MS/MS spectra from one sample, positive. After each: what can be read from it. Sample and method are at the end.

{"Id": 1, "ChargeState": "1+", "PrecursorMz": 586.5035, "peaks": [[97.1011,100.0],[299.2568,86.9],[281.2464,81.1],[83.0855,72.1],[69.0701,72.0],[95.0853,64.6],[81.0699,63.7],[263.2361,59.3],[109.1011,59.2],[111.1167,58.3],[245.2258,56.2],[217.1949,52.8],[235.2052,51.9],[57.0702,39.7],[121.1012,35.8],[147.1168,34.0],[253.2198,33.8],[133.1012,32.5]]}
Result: Best ion formula, uncertain: C34H68NO6+. Confidence 0.68. tR 5.8 min.
Assigned peaks: 299.2568 C18H35O3+ | 281.2464 C18H33O2+ | 263.2361 C18H31O+ | 245.2258 C18H29+ | 235.2052 C16H27O+ | 217.1949 C16H25+ | 147.1168 C11H15+ | 133.1012 C10H13+ | 121.1012 C9H13+ | 111.1167 C8H15+ | 109.1011 C8H13+ | 97.1011 C7H13+ | 95.0853 C7H11+ | 83.0855 C6H11+ | 81.0699 C6H9+ | 69.0701 C5H9+ | 57.0702 C4H9+

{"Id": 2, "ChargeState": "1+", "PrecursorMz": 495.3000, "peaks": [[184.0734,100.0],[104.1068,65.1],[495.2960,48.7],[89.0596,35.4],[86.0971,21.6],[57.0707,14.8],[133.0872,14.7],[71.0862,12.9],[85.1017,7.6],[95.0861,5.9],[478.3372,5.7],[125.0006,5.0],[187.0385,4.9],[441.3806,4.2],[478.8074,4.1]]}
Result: By mass alone: 104.1068 C5H14NO+, 95.0861 C7H11+, 89.0596 C4H9O2+, 86.0971 C5H12N+, 85.1017 C6H13+, 71.0862 C5H11+, 57.0707 C4H9+. Often a marker: 104.1068 (choline), 89.0596 (polyethylene glycol unit); isomers are possible. No formula scored well. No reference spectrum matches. tR 5.9 min.

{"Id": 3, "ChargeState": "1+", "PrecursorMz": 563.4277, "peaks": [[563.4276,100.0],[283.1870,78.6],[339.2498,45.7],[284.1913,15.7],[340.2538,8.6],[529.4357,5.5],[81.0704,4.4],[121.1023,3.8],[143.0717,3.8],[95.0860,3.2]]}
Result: Best ion formula, uncertain: C32H60NaO6+. Confidence 0.67. tR 5.8 min.
Assigned peaks: 563.4276 precursor | 339.2498 C18H36NaO4+ | 283.1870 C14H28NaO4+ | 95.0860 C7H11+ | 81.0704 C6H9+

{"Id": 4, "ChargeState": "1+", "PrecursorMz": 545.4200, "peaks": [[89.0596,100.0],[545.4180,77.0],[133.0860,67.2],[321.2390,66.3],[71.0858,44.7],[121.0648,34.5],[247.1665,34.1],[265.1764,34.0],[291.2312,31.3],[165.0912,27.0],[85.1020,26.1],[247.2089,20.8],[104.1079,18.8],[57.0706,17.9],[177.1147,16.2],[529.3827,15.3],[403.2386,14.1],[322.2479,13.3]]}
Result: Best ion formula, uncertain: C34H57O5+. Confidence 0.54. tR 6.0 min.
Assigned peaks: 545.4180 precursor | 291.2312 C19H31O2+ | 165.0912 C10H13O2+ | 121.0648 C8H9O+ | 85.1020 C6H13+ | 71.0858 C5H11+ | 57.0706 C4H9+

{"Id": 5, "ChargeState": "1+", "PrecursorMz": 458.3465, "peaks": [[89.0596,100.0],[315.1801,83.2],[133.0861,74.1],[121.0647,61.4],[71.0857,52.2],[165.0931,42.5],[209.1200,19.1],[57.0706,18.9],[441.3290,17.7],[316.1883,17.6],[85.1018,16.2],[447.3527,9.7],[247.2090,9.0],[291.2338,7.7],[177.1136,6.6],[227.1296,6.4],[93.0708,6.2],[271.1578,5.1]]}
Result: Tentatively CCCCCCCCCc1ccc(OCCOCCOCCOCCOCCO)cc1 or a related isomer (C25H44O6, [M+NH4]+). Confidence 0.51. tR 5.8 min.
Assigned peaks: 315.1801 C16H27O6+ | 209.1200 C15H15N+• | 121.0647 C8H9O+ | 93.0708 C7H9+ | 85.1018 C6H13+ | 71.0857 C5H11+ | 57.0706 C4H9+
Possible structures for C25H44O6 [M+NH4]+ (probability): CCCCCCC(C)(C)c1ccc(OCCOCCOCCOCCOCCO)cc1, p=28% | CCCCCCCCCc1ccc(OCCOCCOCCOCCOCCO)cc1, p=14% | something else, p=58%

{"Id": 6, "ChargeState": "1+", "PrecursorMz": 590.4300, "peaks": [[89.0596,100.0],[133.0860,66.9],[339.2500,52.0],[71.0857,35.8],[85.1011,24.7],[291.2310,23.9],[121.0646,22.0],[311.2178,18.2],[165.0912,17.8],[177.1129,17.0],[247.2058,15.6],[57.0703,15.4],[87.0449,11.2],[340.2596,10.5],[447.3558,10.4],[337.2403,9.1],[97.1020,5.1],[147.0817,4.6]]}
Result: Tentatively CCCCCCCCCc1ccc(OCCOCCOCCOCCOCCOCCOCCOCCO)cc1 or a related isomer (C31H56O9, [M+NH4]+). Confidence 0.52. tR 5.9 min.
Assigned peaks: 291.2310 C19H31O2+ | 247.2058 C17H27O+ | 165.0912 C10H13O2+ | 121.0646 C8H9O+ | 97.1020 C7H13+ | 87.0449 C4H7O2+ | 85.1011 C6H13+ | 71.0857 C5H11+ | 57.0703 C4H9+
Possible structures for C31H56O9 [M+NH4]+ (probability): CCCCCCCCCc1ccc(OCCOCCOCCOCCOCCOCCOCCOCCO)cc1, p=42% | CCCCCCC(C)(C)c1ccc(OCCOCCOCCOCCOCCOCCOCCOCCO)cc1, p=7% | CCC(C)CCC(CC)c1ccc(OCCOCCOCCOCCOCCOCCOCCOCCO)cc1, p=3% | something else, p=48%

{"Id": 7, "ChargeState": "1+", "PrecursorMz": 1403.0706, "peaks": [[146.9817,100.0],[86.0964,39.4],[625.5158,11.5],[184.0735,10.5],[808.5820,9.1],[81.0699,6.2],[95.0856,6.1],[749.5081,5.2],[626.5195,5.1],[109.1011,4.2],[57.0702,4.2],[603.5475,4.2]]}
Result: By mass alone: 95.0856 C7H11+, 86.0964 C5H12N+, 81.0699 C6H9+. No formula scored well. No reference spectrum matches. tR 5.8 min.

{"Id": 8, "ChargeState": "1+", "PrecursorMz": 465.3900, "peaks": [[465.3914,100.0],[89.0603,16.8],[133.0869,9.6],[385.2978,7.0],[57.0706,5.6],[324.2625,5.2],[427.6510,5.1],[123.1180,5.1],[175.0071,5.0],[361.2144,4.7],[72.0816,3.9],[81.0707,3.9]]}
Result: Ion C27H54NaO4+, likely [M+Na]+ of C27H54O4; structure open. Another ion of the same compound would help confirm this. Confidence 0.87. tR 5.8 min.
Assigned peaks: 465.3914 precursor | 81.0707 C6H9+ | 57.0706 C4H9+

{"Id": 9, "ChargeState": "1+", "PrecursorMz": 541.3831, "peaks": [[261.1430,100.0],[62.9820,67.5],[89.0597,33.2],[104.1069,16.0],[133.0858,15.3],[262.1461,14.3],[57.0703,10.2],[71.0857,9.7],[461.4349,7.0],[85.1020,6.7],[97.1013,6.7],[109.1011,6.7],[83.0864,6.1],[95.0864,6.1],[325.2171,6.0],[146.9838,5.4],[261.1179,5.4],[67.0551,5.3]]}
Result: By mass alone: 109.1011 C8H13+, 104.1069 C5H14NO+, 97.1013 C7H13+, 95.0864 C7H11+, 89.0597 C4H9O2+, 85.1020 C6H13+, 83.0864 C6H11+, 71.0857 C5H11+, 67.0551 C5H7+, 57.0703 C4H9+. Often a marker: 104.1069 (choline), 89.0597 (polyethylene glycol unit); isomers are possible. No formula scored well. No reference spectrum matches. tR 5.9 min.

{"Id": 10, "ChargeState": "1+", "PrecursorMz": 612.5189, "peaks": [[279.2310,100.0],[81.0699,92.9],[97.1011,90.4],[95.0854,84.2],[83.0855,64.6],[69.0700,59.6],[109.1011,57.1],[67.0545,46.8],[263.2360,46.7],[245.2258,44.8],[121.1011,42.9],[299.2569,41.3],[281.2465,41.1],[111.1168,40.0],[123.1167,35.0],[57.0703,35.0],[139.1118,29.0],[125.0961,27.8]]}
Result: Likely the lipid FA 36:3;O4 (C36H66O6, [M+NH4]+). Confidence 0.80. tR 5.9 min.
Assigned peaks: 299.2569 C18H35O3+ | 281.2465 C18H33O2+ | 279.2310 C18H31O2+ | 263.2360 C18H31O+ | 245.2258 C18H29+ | 139.1118 C9H15O+ | 125.0961 C8H13O+ | 123.1167 C9H15+ | 121.1011 C9H13+ | 111.1168 C8H15+ | 109.1011 C8H13+ | 97.1011 C7H13+ | 95.0854 C7H11+ | 83.0855 C6H11+ | 81.0699 C6H9+ | 69.0700 C5H9+ | 67.0545 C5H7+ | 57.0703 C4H9+

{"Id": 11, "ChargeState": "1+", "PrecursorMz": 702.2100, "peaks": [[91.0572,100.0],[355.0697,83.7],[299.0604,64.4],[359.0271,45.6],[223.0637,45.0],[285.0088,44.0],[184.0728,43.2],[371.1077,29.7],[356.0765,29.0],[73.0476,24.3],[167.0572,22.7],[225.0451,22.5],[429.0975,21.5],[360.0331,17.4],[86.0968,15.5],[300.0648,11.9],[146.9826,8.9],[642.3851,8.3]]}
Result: Likely siloxane background ion. Confidence 0.95. tR 5.9 min.

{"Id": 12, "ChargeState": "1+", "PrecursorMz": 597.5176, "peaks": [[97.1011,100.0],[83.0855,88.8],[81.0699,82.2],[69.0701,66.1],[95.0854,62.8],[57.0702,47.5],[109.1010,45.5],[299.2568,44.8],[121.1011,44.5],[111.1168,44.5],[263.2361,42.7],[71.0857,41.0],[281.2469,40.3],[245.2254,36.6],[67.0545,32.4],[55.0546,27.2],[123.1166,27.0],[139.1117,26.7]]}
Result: By mass alone: 123.1166 C9H15+, 121.1011 C9H13+, 111.1168 C8H15+, 109.1010 C8H13+, 97.1011 C7H13+, 95.0854 C7H11+, 83.0855 C6H11+, 81.0699 C6H9+, 71.0857 C5H11+, 69.0701 C5H9+, 67.0545 C5H7+, 57.0702 C4H9+, 55.0546 C4H7+. Candidate ion formulas, none certain: C35H69N2O5+ (100% of fragment height). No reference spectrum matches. tR 5.9 min.

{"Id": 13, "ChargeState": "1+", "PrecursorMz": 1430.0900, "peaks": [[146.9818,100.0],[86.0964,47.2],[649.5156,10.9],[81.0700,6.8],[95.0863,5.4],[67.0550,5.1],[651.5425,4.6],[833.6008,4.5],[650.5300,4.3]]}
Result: By mass alone: 95.0863 C7H11+, 86.0964 C5H12N+, 81.0700 C6H9+, 67.0550 C5H7+. No formula scored well. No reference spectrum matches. tR 6.0 min.

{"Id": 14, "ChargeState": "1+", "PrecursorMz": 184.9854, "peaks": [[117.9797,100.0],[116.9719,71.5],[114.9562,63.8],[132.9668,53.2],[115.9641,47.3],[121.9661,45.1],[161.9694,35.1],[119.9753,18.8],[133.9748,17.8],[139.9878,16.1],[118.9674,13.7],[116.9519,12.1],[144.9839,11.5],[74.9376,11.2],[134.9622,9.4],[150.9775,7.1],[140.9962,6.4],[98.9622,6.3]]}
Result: Likely inorganic or metal-containing ion. Confidence 0.80. tR 6.0 min.

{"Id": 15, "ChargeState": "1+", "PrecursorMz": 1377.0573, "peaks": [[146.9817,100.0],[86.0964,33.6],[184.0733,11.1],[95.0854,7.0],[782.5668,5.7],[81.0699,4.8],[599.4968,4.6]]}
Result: By mass alone: 95.0854 C7H11+, 86.0964 C5H12N+. No formula scored well. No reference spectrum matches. tR 5.8 min.

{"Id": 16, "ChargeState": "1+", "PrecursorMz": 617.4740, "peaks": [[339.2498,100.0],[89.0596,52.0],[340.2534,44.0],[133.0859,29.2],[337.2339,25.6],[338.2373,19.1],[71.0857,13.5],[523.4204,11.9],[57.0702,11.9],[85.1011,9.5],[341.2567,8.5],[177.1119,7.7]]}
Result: Best ion formula, uncertain: C36H66NaO6+. Confidence 0.72. tR 5.9 min.
Assigned peaks: 339.2498 C18H36NaO4+ | 337.2339 C18H34NaO4+ | 85.1011 C6H13+ | 71.0857 C5H11+ | 57.0702 C4H9+

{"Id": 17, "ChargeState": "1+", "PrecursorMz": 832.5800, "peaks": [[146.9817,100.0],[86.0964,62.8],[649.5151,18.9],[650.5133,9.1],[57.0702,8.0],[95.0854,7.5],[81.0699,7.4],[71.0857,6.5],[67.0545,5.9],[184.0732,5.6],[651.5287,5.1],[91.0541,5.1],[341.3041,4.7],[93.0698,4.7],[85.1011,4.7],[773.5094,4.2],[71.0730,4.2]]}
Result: Ion C46H84NNaO8P+, likely [M+Na]+ of C46H84NO8P; structure open. Class: Glycerophospholipids. Confidence 0.85. tR 5.9 min.
Assigned peaks: 773.5094 C43H75NaO8P+ (loss of C3H9N) | 341.3041 C21H41O3+ | 146.9817 C2H5NaO4P+ | 95.0854 C7H11+ | 93.0698 C7H9+ | 91.0541 C7H7+ | 86.0964 C5H12N+ | 85.1011 C6H13+ | 81.0699 C6H9+ | 71.0857 C5H11+ | 67.0545 C5H7+ | 57.0702 C4H9+

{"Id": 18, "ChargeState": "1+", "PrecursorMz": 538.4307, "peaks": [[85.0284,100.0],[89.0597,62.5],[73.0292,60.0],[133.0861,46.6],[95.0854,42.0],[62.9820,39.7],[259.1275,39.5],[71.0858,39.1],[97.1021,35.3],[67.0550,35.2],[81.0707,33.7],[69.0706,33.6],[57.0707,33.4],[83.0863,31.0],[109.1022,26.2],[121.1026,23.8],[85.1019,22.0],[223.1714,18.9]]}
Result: Ion C28H60NO8+, likely [M+NH4]+ of C28H56O8; structure open. A better scan would help confirm this. Confidence 0.77. tR 5.8 min.
Assigned peaks: 109.1022 C8H13+ | 97.1021 C7H13+ | 95.0854 C7H11+ | 85.1019 C6H13+ | 85.0284 C4H5O2+ | 83.0863 C6H11+ | 81.0707 C6H9+ | 73.0292 C3H5O2+ | 71.0858 C5H11+ | 69.0706 C5H9+ | 67.0550 C5H7+ | 57.0707 C4H9+
Possible structures for C28H56O8 [M+NH4]+ (probability): CCCCCCCCCCCCCCCC(=O)OCCOCCOCCOCCOCCOCCO, p=11% | something else, p=89%

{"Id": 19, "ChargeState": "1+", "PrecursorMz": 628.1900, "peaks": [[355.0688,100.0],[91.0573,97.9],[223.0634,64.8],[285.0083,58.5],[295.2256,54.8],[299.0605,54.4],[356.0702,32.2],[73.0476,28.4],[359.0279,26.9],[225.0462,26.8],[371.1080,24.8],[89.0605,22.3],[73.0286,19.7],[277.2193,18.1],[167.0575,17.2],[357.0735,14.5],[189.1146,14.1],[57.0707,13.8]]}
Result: Likely siloxane background ion. Confidence 0.95. tR 5.8 min.

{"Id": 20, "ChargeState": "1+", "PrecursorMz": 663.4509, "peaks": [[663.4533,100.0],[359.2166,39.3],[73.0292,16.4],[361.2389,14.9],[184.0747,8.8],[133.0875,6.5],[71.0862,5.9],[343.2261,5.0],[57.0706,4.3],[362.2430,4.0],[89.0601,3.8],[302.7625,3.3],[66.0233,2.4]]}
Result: By mass alone: 89.0601 C4H9O2+, 73.0292 C3H5O2+, 71.0862 C5H11+, 57.0706 C4H9+. No formula scored well. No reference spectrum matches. tR 6.0 min.

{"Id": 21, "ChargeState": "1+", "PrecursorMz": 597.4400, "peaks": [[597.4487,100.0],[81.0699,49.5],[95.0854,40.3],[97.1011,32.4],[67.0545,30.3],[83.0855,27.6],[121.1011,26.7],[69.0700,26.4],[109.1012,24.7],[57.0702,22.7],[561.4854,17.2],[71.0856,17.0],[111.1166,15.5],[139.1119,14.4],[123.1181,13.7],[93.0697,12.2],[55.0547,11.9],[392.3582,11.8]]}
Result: By mass alone: 121.1011 C9H13+, 111.1166 C8H15+, 109.1012 C8H13+, 97.1011 C7H13+, 95.0854 C7H11+, 93.0697 C7H9+, 83.0855 C6H11+, 81.0699 C6H9+, 71.0856 C5H11+, 69.0700 C5H9+, 67.0545 C5H7+, 57.0702 C4H9+, 55.0547 C4H7+. No formula scored well. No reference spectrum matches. tR 5.8 min.

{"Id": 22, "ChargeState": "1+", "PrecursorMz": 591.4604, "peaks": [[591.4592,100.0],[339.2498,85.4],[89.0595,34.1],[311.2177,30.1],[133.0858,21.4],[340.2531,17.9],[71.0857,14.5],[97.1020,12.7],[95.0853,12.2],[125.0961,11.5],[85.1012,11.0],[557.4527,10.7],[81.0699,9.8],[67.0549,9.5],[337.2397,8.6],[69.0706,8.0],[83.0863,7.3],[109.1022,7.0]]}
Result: Best ion formula, uncertain: C34H64NaO6+. The call may need more than this one scan. Confidence 0.58. tR 5.9 min.
Assigned peaks: 591.4592 precursor | 339.2498 C18H36NaO4+ | 311.2177 C16H32NaO4+ | 125.0961 C8H13O+ | 109.1022 C8H13+ | 97.1020 C7H13+ | 95.0853 C7H11+ | 85.1012 C6H13+ | 83.0863 C6H11+ | 81.0699 C6H9+ | 71.0857 C5H11+ | 69.0706 C5H9+ | 67.0549 C5H7+

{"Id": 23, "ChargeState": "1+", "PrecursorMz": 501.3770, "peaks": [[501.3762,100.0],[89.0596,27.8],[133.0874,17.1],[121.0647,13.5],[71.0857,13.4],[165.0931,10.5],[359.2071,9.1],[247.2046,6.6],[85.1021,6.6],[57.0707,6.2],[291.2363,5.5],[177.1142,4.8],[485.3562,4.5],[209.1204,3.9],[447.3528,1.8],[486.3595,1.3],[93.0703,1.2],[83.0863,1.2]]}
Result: Best ion formula, uncertain: C28H53O7+. Another ion of the same compound would help confirm this. Confidence 0.73. tR 5.9 min.
Assigned peaks: 501.3762 precursor | 359.2071 C18H31O7+ | 247.2046 C17H27O+ | 121.0647 C8H9O+ | 93.0703 C7H9+ | 85.1021 C6H13+ | 83.0863 C6H11+ | 71.0857 C5H11+ | 57.0707 C4H9+

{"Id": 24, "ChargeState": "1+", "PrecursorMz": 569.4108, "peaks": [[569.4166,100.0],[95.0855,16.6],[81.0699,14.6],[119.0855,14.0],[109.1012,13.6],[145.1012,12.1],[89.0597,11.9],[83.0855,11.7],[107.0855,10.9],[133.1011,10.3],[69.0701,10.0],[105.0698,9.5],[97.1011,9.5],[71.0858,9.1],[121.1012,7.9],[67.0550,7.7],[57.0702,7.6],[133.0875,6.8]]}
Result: By mass alone: 145.1012 C11H13+, 133.1011 C10H13+, 121.1012 C9H13+, 119.0855 C9H11+, 109.1012 C8H13+, 107.0855 C8H11+, 105.0698 C8H9+, 97.1011 C7H13+, 95.0855 C7H11+, 89.0597 C4H9O2+, 83.0855 C6H11+, 81.0699 C6H9+, 71.0858 C5H11+, 69.0701 C5H9+, 67.0550 C5H7+, 57.0702 C4H9+. Often a marker: 89.0597 (polyethylene glycol unit); isomers are possible. No formula scored well. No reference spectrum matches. tR 5.8 min.

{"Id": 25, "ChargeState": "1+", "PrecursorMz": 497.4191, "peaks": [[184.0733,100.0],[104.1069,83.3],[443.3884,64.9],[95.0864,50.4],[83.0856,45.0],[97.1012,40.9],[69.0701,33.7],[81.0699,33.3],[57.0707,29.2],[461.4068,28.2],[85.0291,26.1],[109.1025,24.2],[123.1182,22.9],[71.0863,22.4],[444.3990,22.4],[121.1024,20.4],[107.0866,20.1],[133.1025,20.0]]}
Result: Neutral losses: 3 H2O to 443.3884. By mass alone: 104.1069 C5H14NO+, 97.1012 C7H13+, 95.0864 C7H11+, 85.0291 C4H5O2+, 83.0856 C6H11+, 81.0699 C6H9+, 71.0863 C5H11+, 69.0701 C5H9+, 57.0707 C4H9+. Often a marker: 104.1069 (choline); isomers are possible. No formula scored well. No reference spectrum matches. tR 5.8 min.

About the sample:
Species: Homo sapiens
Mass spectrometer: Q Exactive
Study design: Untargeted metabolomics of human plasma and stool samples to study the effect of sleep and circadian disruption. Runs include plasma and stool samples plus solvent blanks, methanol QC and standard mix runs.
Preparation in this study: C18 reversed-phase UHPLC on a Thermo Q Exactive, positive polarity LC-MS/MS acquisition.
Method: C18 RP-UHPLC, positive mode, Q Exactive
Material: blood plasma
Data set: ONR HumanStudy
